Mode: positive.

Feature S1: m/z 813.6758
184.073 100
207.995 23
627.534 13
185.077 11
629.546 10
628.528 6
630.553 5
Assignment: C47H94N2O6P+; most likely C47H93N2O6P as [M+H]+. No structure assigned. Class: Sphingolipids. Confidence 0.90. RT 781 s.

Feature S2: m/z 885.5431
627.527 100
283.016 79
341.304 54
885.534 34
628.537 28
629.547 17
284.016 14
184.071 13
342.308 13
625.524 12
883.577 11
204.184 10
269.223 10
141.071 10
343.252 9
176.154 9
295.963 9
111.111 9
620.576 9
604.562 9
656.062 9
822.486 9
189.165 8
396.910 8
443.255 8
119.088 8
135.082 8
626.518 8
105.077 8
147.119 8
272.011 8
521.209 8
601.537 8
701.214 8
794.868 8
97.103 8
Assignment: Probably PI 36:2, C45H83O13P, as [M+Na]+. Confidence 0.75. RT 719 s.

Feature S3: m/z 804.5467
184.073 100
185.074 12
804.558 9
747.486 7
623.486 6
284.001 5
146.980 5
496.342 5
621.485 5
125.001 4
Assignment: C46H79NO8P+; most likely C46H78NO8P as [M+H]+. No structure assigned. Class: Glycerophospholipids. Confidence 0.75. RT 790 s.

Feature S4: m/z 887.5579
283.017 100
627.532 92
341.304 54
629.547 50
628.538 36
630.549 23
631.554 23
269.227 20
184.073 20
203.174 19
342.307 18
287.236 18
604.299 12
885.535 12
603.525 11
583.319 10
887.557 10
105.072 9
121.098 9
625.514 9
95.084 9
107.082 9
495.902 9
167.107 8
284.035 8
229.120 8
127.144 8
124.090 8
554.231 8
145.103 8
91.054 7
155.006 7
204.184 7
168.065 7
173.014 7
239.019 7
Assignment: Tentatively the lipid PI 36:1 (C45H85O13P, [M+Na]+). This scan alone may not settle the call. Confidence 0.68. RT 758 s.

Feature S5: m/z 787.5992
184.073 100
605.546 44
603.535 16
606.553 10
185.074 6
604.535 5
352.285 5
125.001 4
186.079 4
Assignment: Ion formula probably C44H85NO8P+. What was isolated is the M+1 isotope of that ion. Confidence 0.84. RT 760 s.

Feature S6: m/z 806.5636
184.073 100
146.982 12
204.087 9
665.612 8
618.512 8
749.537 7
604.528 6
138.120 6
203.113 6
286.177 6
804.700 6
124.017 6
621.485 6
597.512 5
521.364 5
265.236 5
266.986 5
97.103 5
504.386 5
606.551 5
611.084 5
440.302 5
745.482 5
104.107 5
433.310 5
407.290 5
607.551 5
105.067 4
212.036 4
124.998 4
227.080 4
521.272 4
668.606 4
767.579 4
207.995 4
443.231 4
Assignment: C46H81NO8P+; most likely C46H80NO8P as [M+H]+. No structure assigned. Class: Glycerophospholipids. Confidence 0.75. RT 753 s.

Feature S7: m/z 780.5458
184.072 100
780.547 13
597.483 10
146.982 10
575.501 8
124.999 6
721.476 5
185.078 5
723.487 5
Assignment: Ion formula probably C42H80NNaO8P+. Class: Glycerophospholipids. Confidence 0.62. RT 792 s.

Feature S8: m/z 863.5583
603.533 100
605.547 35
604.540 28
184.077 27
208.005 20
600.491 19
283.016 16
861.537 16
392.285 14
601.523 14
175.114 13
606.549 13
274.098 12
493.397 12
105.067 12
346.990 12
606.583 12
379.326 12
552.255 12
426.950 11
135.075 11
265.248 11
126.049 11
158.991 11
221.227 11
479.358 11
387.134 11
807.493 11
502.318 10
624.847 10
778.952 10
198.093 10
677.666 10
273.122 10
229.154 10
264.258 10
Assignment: Probably PI 36:2, C45H83O13P, as [M+H]+. Confidence 0.75. RT 748 s.

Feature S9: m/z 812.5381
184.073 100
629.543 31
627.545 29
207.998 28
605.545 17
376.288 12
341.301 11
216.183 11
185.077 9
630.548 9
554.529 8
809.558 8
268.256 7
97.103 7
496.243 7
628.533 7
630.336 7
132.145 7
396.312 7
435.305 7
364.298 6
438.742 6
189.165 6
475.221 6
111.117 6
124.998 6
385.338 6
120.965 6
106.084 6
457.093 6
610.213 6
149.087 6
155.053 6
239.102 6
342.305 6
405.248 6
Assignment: Tentatively the lipid PS 38:4 (C44H78NO10P, [M+H]+). Confidence 0.64. RT 719 s.

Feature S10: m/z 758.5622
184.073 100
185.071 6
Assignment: Tentatively the lipid PC 34:2 (C42H80NO8P, [M+H]+). Confidence 0.51. RT 745 s.

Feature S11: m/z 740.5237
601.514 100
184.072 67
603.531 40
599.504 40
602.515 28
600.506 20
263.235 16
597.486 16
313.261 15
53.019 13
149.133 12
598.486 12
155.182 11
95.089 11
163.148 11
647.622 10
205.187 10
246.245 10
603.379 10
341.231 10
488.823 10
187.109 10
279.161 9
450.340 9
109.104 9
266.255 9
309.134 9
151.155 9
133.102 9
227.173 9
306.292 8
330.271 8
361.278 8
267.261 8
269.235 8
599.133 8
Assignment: Ion formula probably C41H75NO8P+. Class: Glycerophospholipids. Confidence 0.75. RT 796 s.

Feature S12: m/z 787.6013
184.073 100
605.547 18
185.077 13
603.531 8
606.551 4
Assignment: The ion is C44H85NO8P+. Class: Glycerophospholipids. What was isolated is the M+1 isotope of that ion. Confidence 0.93. RT 789 s.

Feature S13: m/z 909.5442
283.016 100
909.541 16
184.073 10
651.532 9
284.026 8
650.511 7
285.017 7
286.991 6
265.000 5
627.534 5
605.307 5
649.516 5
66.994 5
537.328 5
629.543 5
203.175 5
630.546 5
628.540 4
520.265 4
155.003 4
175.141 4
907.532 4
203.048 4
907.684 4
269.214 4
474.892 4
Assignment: Probably PI 38:4, C47H83O13P, as [M+Na]+. Confidence 0.75. RT 761 s.

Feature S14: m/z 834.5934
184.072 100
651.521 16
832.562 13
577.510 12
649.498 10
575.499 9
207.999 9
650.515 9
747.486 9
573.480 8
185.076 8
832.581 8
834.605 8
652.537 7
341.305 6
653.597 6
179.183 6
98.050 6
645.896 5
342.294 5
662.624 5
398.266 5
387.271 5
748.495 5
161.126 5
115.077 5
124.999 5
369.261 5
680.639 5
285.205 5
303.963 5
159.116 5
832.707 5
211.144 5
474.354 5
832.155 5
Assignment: Probably PC 40:6, C48H84NO8P, as [M+H]+. Confidence 0.75. RT 794 s.

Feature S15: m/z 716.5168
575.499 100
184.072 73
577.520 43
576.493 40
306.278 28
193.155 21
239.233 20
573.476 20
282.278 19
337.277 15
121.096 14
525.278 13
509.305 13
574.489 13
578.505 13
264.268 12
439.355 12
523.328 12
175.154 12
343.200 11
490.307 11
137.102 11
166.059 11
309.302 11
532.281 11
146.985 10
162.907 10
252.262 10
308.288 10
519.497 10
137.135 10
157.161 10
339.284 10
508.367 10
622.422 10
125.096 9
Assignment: Ion formula probably C39H75NO8P+. Class: Glycerophospholipids. Confidence 0.88. RT 792 s.

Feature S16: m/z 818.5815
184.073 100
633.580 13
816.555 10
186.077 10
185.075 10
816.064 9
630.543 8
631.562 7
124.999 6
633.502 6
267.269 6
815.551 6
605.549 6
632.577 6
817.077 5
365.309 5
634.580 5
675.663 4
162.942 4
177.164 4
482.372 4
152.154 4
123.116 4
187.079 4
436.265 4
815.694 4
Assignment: Tentatively the lipid PC 36:2;O2 (C44H84NO10P, [M+H]+). This scan alone may not settle the call. Confidence 0.57. RT 767 s.

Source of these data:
Species: Homo sapiens
Instrument: maXis
Preparation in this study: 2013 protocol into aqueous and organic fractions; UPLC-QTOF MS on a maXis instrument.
Method: aqueous extract, maXis
Material: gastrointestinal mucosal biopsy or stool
Data set: Human dataset
Repository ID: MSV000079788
